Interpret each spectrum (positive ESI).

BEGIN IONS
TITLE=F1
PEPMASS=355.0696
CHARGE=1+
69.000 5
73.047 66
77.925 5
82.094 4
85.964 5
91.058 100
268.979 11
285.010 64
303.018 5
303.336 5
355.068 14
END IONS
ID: Likely siloxane background ion. Confidence 0.95. tR 948 s.

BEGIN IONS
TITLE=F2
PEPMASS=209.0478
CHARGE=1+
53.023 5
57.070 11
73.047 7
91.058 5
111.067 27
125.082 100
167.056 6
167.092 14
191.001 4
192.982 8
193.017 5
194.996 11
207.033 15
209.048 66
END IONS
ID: Small ions: 111.067 C4H7N4+, 57.070 C4H9+. tR 943 s.

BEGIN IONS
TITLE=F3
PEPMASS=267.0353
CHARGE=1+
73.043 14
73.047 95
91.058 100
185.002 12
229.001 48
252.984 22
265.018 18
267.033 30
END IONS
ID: Likely iron adduct ion: FeC8H19O4S+. This scan alone may not settle the call. Confidence 0.83. tR 938 s.

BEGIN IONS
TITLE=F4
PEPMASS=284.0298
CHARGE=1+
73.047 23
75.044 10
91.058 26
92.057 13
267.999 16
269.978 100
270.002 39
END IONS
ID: Likely inorganic or metal-containing ion. This scan alone may not settle the call. Confidence 0.78. tR 957 s.

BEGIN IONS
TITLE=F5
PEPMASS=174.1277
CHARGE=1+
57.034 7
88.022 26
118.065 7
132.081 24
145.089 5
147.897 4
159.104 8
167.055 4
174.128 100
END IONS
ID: Likely 2,2,4-Trimethyl-1,2-dihydroquinoline, CC1=CC(C)(C)Nc2ccccc21 (C12H15N, [M+H]+). Confidence 0.70. tR 954 s.
Structure candidates for C12H15N [M+H]+, most likely first: 2,2,4-Trimethyl-1,2-dihydroquinoline, CC1=CC(C)(C)Nc2ccccc21 70%; something else 30%
Peak assignments: 174.128 precursor; 159.104 C11H13N+•; 145.089 C10H11N+•; 132.081 C9H10N+ (loss of C3H6); 118.065 C8H8N+ (loss of C4H8)

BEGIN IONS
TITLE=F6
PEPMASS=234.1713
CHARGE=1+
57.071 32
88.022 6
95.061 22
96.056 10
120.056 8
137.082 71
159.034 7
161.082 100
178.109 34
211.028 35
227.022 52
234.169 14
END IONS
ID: C12H20N5+; most likely C12H19N5 as [M+H]+. No structure assigned. Confidence 0.75. tR 958 s.
Peak assignments: 178.109 C8H12N5+ (loss of C4H8); 161.082 C8H9N4+ (loss of C4H11N); 137.082 C6H9N4+ (loss of C6H11N); 120.056 C6H6N3+ (loss of C6H14N2); 96.056 C4H6N3+ (loss of C8H14N2); 95.061 C5H7N2+ (loss of C7H13N3); 57.071 C4H9+ (loss of C8H11N5)

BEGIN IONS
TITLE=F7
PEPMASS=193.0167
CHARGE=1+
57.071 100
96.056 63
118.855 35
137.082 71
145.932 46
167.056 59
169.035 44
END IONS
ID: Likely siloxane background ion. This scan alone may not settle the call. Confidence 0.93. tR 951 s.

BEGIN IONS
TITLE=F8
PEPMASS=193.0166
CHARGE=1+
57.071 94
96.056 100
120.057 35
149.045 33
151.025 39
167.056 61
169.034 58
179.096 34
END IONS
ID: Likely siloxane background ion. This scan alone may not settle the call. Confidence 0.93. tR 928 s.

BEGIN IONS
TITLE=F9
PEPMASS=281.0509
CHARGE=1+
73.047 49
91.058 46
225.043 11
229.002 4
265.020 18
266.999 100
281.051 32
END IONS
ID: Likely siloxane background ion. Confidence 0.95. tR 956 s.

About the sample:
Source given for the study: environmental samples
Mass spectrometer: Q Exactive
Preparation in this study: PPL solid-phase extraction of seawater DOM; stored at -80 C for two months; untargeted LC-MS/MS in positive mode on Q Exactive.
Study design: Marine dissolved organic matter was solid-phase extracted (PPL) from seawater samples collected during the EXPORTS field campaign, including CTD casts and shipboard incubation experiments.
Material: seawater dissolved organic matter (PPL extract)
Method: LC-MS/MS positive mode, Q Exactive
Setting: CTD cast seawater
Study: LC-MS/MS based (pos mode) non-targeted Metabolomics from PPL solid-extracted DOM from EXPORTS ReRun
Tags: dom, EXPORTS, Marine Metabolomics
